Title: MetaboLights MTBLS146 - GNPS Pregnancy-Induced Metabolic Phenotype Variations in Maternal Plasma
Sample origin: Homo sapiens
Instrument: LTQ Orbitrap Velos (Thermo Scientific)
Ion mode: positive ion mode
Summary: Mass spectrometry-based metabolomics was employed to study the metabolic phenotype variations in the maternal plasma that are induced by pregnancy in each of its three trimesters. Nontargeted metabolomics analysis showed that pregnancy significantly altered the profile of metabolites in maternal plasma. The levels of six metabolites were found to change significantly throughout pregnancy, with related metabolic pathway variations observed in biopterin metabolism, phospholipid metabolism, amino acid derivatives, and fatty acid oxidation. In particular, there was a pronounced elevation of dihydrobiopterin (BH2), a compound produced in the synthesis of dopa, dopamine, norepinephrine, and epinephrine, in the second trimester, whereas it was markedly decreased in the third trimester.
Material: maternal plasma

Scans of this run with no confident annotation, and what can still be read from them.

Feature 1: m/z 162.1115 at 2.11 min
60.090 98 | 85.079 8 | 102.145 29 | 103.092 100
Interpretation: The ion is C7H16NO3+. This scan alone may not settle the call. Much of the strong signal is not assigned to this ion.

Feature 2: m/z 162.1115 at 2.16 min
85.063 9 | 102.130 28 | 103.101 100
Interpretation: Best ion formula, uncertain: C7H16NO3+. This scan alone may not settle the call. Much of the strong signal is not assigned to this ion.

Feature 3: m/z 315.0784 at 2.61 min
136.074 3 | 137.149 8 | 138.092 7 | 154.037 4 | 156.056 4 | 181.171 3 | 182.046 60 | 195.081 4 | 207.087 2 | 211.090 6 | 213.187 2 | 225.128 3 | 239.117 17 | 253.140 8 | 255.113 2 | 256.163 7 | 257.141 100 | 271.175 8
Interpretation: Best ion formula, uncertain: C10H16N2NaO8+. This scan alone may not settle the call. Much of the strong signal is not assigned to this ion.

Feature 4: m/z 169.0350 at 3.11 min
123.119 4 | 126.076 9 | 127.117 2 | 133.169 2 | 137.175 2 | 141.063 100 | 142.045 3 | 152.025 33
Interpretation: Best ion formula, uncertain: C5H5N4O3+. This scan alone may not settle the call. Much of the strong signal is not assigned to this ion.

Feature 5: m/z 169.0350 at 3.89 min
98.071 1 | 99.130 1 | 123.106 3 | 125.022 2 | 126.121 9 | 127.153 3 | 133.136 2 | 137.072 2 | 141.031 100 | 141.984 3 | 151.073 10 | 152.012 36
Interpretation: Best ion formula, uncertain: C5H5N4O3+. This scan alone may not settle the call.

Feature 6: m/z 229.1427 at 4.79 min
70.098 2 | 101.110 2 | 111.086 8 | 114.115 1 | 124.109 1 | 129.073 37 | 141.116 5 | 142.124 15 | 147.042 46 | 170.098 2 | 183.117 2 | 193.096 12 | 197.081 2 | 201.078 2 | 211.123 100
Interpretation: Best ion formula, uncertain: C12H21O4+. This scan alone may not settle the call. Much of the strong signal is not assigned to this ion.

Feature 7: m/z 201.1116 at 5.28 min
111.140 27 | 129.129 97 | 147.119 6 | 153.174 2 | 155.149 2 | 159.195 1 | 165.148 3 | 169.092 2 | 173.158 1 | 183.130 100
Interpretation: Best ion formula, uncertain: C10H17O4+. This scan alone may not settle the call. Much of the strong signal is not assigned to this ion.

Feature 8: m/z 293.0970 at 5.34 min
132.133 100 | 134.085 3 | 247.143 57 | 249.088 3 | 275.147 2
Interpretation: Best ion formula, uncertain: C10H17N2O8+. This ion alone may not settle the call. Much of the strong signal is not assigned to this ion.

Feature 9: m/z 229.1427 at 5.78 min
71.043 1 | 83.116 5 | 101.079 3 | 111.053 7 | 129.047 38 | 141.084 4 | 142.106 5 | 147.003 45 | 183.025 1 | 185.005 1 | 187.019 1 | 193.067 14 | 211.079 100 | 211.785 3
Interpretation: Best ion formula, uncertain: C12H21O4+. This scan alone may not settle the call. Much of the strong signal is not assigned to this ion.

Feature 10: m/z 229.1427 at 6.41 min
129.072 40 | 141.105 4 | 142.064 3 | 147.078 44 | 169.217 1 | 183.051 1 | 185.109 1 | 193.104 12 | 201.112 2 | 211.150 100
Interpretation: Best ion formula, uncertain: C12H21O4+. This scan alone may not settle the call. Much of the strong signal is not assigned to this ion.

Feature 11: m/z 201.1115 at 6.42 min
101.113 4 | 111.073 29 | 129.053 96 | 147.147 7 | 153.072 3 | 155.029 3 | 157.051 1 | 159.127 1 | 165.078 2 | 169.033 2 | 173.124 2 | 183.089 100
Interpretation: Best ion formula, uncertain: C10H17O4+. This scan alone may not settle the call. Much of the strong signal is not assigned to this ion.

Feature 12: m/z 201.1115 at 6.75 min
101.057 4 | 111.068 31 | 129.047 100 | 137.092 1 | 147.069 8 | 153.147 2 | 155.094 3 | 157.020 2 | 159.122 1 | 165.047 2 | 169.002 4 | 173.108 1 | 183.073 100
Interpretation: Best ion formula, uncertain: C10H17O4+. This scan alone may not settle the call. Much of the strong signal is not assigned to this ion.

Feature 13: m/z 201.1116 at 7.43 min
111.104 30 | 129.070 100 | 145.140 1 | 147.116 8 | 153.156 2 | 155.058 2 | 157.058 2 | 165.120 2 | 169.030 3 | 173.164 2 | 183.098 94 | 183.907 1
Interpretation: Best ion formula, uncertain: C10H17O4+. This scan alone may not settle the call.

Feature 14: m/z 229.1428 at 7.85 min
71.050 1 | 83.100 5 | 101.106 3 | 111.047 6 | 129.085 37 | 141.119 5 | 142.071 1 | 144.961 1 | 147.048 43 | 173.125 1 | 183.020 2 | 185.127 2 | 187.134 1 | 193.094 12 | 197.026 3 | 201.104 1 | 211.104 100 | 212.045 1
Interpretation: Best ion formula, uncertain: C12H21O4+. This scan alone may not settle the call. Much of the strong signal is not assigned to this ion.

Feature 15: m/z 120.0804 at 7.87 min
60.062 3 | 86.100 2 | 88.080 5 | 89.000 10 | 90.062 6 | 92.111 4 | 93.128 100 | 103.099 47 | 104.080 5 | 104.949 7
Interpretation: Best ion formula, uncertain: C8H10N+. This scan alone may not settle the call. Much of the strong signal is not assigned to this ion.

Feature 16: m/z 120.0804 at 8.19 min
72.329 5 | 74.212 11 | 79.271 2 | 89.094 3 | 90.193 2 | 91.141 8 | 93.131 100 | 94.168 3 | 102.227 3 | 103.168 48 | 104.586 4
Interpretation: Best ion formula, uncertain: C8H10N+. This scan alone may not settle the call. Much of the strong signal is not assigned to this ion.

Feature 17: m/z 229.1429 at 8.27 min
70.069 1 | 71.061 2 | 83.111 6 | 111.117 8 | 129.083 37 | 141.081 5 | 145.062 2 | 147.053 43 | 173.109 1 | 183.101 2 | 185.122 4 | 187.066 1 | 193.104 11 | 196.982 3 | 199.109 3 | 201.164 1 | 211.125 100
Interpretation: Best ion formula, uncertain: C12H21O4+. This scan alone may not settle the call. Much of the strong signal is not assigned to this ion.

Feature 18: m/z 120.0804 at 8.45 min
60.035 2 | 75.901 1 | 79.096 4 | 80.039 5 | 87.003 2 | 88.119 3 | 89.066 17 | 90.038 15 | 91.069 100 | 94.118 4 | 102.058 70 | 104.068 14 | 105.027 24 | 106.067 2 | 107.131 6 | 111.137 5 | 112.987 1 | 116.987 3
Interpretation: Best ion formula, uncertain: C8H10N+. This scan alone may not settle the call. Much of the strong signal is not assigned to this ion.

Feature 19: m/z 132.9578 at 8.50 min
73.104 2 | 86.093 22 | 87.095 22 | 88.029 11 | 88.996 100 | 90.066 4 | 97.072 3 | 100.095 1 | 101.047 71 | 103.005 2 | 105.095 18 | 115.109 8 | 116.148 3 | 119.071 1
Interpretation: Reads as inorganic or metal-containing ion. This scan alone may not settle the call. Confidence 0.68.

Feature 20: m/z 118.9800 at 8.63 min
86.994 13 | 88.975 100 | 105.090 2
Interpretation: Reads as inorganic or metal-containing ion. This scan alone may not settle the call. Confidence 0.78.

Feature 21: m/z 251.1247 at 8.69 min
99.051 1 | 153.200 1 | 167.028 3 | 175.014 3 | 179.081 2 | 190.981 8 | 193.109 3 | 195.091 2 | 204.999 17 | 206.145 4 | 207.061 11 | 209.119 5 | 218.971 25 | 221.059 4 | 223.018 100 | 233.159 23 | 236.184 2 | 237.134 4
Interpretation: The ion is C12H20NaO4+. This ion alone may not settle the call. Much of the strong signal is not assigned to this ion.

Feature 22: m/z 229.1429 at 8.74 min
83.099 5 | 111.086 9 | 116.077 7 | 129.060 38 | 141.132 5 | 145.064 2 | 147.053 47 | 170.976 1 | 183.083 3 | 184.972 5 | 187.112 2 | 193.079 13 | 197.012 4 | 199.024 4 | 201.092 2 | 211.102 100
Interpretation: The ion is C12H21O4+. This scan alone may not settle the call. Much of the strong signal is not assigned to this ion.

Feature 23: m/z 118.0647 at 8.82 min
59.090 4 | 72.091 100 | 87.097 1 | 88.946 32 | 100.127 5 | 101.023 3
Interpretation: Best ion formula, uncertain: C8H8N+. This scan alone may not settle the call. Much of the strong signal is not assigned to this ion.

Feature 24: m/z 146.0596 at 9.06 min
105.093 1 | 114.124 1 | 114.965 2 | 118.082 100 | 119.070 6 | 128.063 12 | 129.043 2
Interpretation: Best ion formula, uncertain: C9H8NO+. This scan alone may not settle the call. Much of the strong signal is not assigned to this ion.

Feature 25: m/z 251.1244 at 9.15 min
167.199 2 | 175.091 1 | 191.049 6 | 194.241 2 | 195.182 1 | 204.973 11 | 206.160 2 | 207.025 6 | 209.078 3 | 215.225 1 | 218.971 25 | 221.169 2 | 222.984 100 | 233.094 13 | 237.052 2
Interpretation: Best ion formula, uncertain: C12H20NaO4+. This ion alone may not settle the call. Much of the strong signal is not assigned to this ion.
